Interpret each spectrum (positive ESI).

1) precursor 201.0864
55.018|0.031  86.060|0.064[C4H8NO+ loss of C4H5NO3]
87.044|0.023  101.059|0.044[C5H9O2+ loss of C3H4N2O2]
102.091|0.022  115.050|0.027
115.979|0.032  127.050|0.024
127.086|0.088[C6H11N2O+ loss of C2H2O3]  131.974|0.100
139.073|0.359  139.086|0.239[C7H11N2O+ loss of CH2O3]
140.070|0.213[C7H10NO2+ loss of CH3NO2]  142.086|0.023
144.054|0.023  149.984|0.053
155.081|1.000[C7H11N2O2+ loss of CH2O2]  156.084|0.045
157.097|0.069[C7H13N2O2+ loss of CO2]  159.969|0.050
165.091|0.029  177.979|0.058
183.076|0.692[C8H11N2O3+ loss of H2O]  184.060|0.041[C8H10NO4+ loss of NH3]
184.079|0.034  201.088|0.058[C8H13N2O4+ (precursor)]
ID: Likely formula C8H12N2O4 ([M+H]+, ion C8H13N2O4+). Confidence 0.75. Retention time: 0.6 min.

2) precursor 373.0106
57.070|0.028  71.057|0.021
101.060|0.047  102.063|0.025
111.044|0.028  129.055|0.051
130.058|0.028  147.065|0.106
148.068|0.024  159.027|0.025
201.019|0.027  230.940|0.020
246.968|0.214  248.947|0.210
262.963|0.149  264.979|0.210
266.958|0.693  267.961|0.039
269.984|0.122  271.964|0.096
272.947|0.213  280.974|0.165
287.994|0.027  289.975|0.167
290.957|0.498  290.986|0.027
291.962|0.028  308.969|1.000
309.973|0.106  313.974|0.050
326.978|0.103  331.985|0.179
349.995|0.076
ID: Likely inorganic or metal-containing ion. Confidence 0.65. Retention time: 0.6 min.

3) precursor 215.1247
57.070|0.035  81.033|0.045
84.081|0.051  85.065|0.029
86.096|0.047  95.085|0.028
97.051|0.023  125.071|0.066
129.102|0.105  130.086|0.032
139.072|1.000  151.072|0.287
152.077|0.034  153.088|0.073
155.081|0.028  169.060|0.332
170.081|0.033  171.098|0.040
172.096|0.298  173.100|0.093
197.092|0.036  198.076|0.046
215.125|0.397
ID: Tentative composition C7H15N6O2+. Confidence 0.59. Retention time: 0.6 min.
Structure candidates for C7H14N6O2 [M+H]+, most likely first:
  2-N,4-N-bis(methoxymethyl)-1,3,5-triazine-2,4,6-triamine, COCNc1nc(N)nc(NCOC)n1: 0.20
  2-N,2-N-bis(methoxymethyl)-1,3,5-triazine-2,4,6-triamine, COCN(COC)c1nc(N)nc(N)n1: 0.09
  not listed: 0.71

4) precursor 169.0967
70.065|0.373[C4H8N+ loss of C4H5NO2]  79.054|0.058[C6H7+ loss of C2H6N2O2]
81.070|0.058[C6H9+ loss of C2H4N2O2]  85.028|0.052[C4H5O2+ loss of C4H8N2]
95.049|0.052[C6H7O+ loss of C2H6N2O]  95.085|0.061[C7H11+ loss of CH2N2O2]
96.044|0.065[C5H6NO+ loss of C3H7NO]  98.060|0.101[C5H8NO+ loss of C3H5NO]
100.076|0.043[C5H10NO+ loss of C3H3NO]  109.028|0.062[C6H5O2+ loss of C2H8N2]
109.065|0.051[C7H9O+ loss of CH4N2O]  113.034|0.092[C4H5N2O2+ loss of C4H8]
120.081|0.189  121.076|0.048[C7H9N2+ loss of CH4O2]
121.084|0.073  122.088|0.123
123.044|0.095[C7H7O2+ loss of CH6N2]  123.080|0.085
124.075|0.064[C7H10NO+ loss of CH3NO]  125.024|0.049
125.071|0.099[C6H9N2O+ loss of C2H4O]  126.055|0.064[C6H8NO2+ loss of C2H5N]
128.950|0.277  133.076|0.054[C8H9N2+ loss of 2 H2O]
139.072|0.131  140.070|0.130[C7H10NO2+ loss of CH3N]
141.102|0.059[C7H13N2O+ loss of CO]  146.961|0.333
146.994|0.044  150.054|0.053
151.039|0.085  151.073|0.277
151.086|0.478[C8H11N2O+ loss of H2O]  152.033|0.056
152.070|0.110[C8H10NO2+ loss of NH3]  169.097|1.000[C8H13N2O2+ (precursor)]
ID: [M+H]+ of C8H12N2O2; best candidate, uncertain: Cyclo(-Ala-Pro), CC1N=C(O)C2CCCN2C1=O. Confidence 0.60. Retention time: 0.5 min.
Structure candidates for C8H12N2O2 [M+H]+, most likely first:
  Cyclo(-Ala-Pro), CC1N=C(O)C2CCCN2C1=O: 0.60
  not listed: 0.40

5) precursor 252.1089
95.085|0.021  113.034|0.027
136.062|1.000[C5H6N5+ loss of C5H8O3]  158.081|0.024
162.077|0.147[C7H8N5+ loss of C3H6O3]  177.090|0.021
188.056|0.036  189.007|0.157
191.069|0.043  192.051|0.096[C7H6N5O2+ loss of C3H8O]
193.049|0.022  205.085|0.027
206.067|0.066[C8H8N5O2+ loss of C2H6O]  207.017|0.200
233.080|0.020  234.060|0.047
252.107|0.038[C10H14N5O3+ (precursor)]
ID: Likely formula C10H13N5O3 ([M+H]+, ion C10H14N5O3+). Confidence 0.86. Retention time: 0.6 min.
Structure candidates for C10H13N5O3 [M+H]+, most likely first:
  cordycepin, Nc1ncnc2c1ncn2C1OC(CO)CC1O: 0.19
  not listed: 0.81

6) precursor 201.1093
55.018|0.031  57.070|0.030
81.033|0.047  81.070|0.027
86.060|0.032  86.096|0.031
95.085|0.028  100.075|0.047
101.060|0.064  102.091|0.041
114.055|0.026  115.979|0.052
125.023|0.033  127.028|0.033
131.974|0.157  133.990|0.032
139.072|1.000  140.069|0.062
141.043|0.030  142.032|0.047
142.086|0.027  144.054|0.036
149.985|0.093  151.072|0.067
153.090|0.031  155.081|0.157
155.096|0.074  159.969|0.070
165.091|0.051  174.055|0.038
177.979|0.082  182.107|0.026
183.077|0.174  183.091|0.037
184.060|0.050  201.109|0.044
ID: Tentative composition C6H13N6O2+. A better scan would help confirm this. Confidence 0.72. Retention time: 0.5 min.
Structure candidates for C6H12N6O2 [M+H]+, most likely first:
  COCNc1nc(N)nc(NCO)n1: 0.15
  not listed: 0.85

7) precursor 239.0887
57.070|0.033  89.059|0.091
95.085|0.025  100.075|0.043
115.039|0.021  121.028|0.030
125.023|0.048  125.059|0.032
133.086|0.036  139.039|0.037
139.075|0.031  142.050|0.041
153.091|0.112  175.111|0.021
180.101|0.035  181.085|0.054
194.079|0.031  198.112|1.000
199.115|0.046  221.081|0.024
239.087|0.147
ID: Tentative composition C10H16NaO5+. Another ion of the same compound would help confirm this. Much of the strong signal is not assigned to this ion. Retention time: 0.6 min.

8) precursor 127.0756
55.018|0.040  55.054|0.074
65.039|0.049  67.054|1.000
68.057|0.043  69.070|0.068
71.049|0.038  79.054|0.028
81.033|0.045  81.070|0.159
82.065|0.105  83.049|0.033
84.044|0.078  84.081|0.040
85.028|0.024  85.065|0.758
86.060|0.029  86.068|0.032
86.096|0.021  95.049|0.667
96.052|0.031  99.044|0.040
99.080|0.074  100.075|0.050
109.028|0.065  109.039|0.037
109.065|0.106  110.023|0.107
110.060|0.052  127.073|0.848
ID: Losses from the precursor: CH4O to 95.049, C2H2O to 85.065, CH2O2 to 81.070, C2H4O2 to 67.054. Small ions: 109.065 C7H9O+, 99.080 C6H11O+, 95.049 C6H7O+, 85.065 C5H9O+, 84.044 C4H6NO+, 82.065 C5H8N+, 81.070 C6H9+, 69.070 C5H9+, 67.054 C5H7+, 55.054 C4H7+. No confident formula. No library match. Retention time: 0.5 min.

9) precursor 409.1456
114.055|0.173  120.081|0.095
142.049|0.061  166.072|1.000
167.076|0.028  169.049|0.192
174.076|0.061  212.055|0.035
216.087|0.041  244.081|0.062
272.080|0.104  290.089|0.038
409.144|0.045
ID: Small ions: 174.076 C7H12NO4+, 169.049 C8H9O4+, 166.072 C6H8N5O+, 142.049 C6H8NO3+, 120.081 C8H10N+, 114.055 C5H8NO2+. Tentative formulas, best first: C16H21N6O7+ 0.37. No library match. Retention time: 0.6 min.

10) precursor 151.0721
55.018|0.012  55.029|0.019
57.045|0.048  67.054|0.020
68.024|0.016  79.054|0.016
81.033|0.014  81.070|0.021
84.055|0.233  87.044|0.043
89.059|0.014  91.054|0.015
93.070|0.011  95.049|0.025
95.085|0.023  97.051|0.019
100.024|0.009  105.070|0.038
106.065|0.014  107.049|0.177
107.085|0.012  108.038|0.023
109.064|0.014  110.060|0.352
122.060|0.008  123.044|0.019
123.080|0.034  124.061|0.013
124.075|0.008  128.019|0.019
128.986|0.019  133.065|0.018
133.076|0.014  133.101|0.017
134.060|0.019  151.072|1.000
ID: Tentative composition C7H12NaO2+. Another ion of the same compound would help confirm this. Retention time: 0.6 min.

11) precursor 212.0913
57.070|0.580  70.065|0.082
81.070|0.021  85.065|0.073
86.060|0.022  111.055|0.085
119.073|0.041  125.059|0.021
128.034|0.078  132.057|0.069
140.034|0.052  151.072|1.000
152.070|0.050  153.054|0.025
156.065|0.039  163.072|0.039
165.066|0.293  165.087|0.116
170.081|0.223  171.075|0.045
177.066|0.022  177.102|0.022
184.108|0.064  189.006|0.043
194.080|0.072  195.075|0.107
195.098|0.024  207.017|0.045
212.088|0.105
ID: Tentative composition C10H14NO4+. Much of the strong signal is not assigned to this ion. Retention time: 0.6 min.

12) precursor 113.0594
53.002|0.014  55.018|0.010
55.054|0.009  56.050|0.009
57.034|0.016[C3H5O+ loss of C3H4O]  57.070|0.048[C4H9+ loss of C2O2]
62.990|0.009  64.986|0.009
65.006|0.012  65.039|0.025[C5H5+ loss of CH4O2]
67.001|0.010  67.054|0.376[C5H7+ loss of CH2O2]
68.049|0.135  69.033|0.300[C4H5O+ loss of C2H4O]
69.070|0.027[C5H9+ loss of CO2]  70.029|0.382
70.065|0.025  71.049|0.354[C4H7O+ loss of C2H2O]
72.081|0.009  72.937|0.065
79.054|0.019  84.044|0.008
85.065|0.121[C5H9O+ loss of CO]  86.060|0.018
90.947|0.039  95.013|0.008
95.024|0.033  95.049|0.316[C6H7O+ loss of H2O]
95.085|0.012  96.008|0.230
96.044|0.008  96.052|0.013
96.081|0.040  108.958|0.018
113.059|1.000[C6H9O2+ (precursor)]
ID: Ion formula C6H9O2+; adduct and structure open. Confidence 1.00. Retention time: 0.6 min.
Structure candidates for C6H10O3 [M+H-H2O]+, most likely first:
  (Hydroxyethyl)methacrylate, C=C(C)C(=O)OCCO: 0.14
  not listed: 0.86

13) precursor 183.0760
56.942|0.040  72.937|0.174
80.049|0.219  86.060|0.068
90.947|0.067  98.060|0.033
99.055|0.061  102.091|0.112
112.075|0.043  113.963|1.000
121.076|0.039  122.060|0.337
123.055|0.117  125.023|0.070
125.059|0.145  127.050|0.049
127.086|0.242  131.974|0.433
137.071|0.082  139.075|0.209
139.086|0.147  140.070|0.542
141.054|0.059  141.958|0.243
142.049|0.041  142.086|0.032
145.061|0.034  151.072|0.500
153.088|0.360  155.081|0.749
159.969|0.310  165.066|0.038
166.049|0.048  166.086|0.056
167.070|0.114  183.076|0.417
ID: Tentative composition C8H11N2O3+. Retention time: 0.6 min.

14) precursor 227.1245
121.047|0.021  139.039|0.029
149.070|0.055  151.072|0.232[C7H12NaO2+ loss of C3H8O2]
163.940|0.051  165.088|1.000[C8H14NaO2+ loss of C2H6O2]
166.093|0.034  167.070|0.027
167.081|0.031  181.049|0.042
181.950|0.043  183.065|0.075
186.956|0.026  195.098|0.201[C9H16NaO3+ loss of CH4O]
209.043|0.051  209.093|0.048
227.122|0.050
ID: Tentative composition C10H20NaO4+. Another ion of the same compound would help confirm this. Confidence 0.85. Retention time: 0.6 min.

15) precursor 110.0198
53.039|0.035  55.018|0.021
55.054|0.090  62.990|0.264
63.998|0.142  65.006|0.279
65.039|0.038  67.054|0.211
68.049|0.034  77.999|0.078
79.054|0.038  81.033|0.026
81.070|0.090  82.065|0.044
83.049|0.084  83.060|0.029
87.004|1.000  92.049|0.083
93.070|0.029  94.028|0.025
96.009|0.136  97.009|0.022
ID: No confident formula. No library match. Retention time: 0.6 min.

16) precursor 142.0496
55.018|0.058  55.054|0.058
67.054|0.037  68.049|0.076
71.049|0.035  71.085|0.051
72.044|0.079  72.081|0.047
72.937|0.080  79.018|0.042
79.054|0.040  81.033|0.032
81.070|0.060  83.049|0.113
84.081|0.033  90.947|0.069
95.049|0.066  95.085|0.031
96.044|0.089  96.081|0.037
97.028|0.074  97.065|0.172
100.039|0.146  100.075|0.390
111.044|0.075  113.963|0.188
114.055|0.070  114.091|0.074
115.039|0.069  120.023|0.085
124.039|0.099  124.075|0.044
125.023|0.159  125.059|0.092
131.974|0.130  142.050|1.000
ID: Ion formula C6H8NO3+; adduct and structure open. A better scan would help confirm this. Retention time: 0.5 min.

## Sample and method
Sample origin: Alternaria
MS platform: Q Exactive
Method: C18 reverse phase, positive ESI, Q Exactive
Extract: ethyl acetate
Material: fungal culture extract
Time: 3 weeks
Study: Chemical and Genetic Fungal Diversity
